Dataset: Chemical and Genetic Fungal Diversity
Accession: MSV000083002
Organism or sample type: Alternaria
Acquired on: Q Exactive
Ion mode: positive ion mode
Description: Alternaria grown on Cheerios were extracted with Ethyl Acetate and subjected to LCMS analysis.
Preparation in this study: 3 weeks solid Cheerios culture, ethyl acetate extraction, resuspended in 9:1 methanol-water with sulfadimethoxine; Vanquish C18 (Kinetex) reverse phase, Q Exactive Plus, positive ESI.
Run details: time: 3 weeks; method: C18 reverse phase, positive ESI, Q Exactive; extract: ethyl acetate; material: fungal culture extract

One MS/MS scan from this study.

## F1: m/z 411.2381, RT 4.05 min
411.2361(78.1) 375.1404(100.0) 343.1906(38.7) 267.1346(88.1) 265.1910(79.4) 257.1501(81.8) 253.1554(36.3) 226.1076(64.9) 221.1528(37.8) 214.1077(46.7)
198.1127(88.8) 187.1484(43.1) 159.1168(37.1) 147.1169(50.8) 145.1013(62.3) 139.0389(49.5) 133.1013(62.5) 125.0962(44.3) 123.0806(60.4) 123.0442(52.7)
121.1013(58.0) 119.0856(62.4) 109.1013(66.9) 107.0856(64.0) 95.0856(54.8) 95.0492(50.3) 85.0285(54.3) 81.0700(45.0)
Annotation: Ion C22H35O7+, likely [M+H]+ of C22H34O7; structure open. This scan alone may not settle the call.
Peak assignments: 411.2361: C22H35O7+ precursor | 343.1906: C21H27O4+ (loss of CH8O3) | 221.1528: C14H21O2+ (loss of C8H14O5) | 187.1484: C14H19+ | 159.1168: C12H15+ | 147.1169: C11H15+ | 145.1013: C11H13+ | 139.0389: C7H7O3+ | 133.1013: C10H13+ | 125.0962: C8H13O+ | 123.0806: C8H11O+ | 123.0442: C7H7O2+ | 119.0856: C9H11+ | 109.1013: C8H13+ | 107.0856: C8H11+ | 95.0856: C7H11+ | 95.0492: C6H7O+ | 85.0285: C4H5O2+ | 81.0700: C6H9+
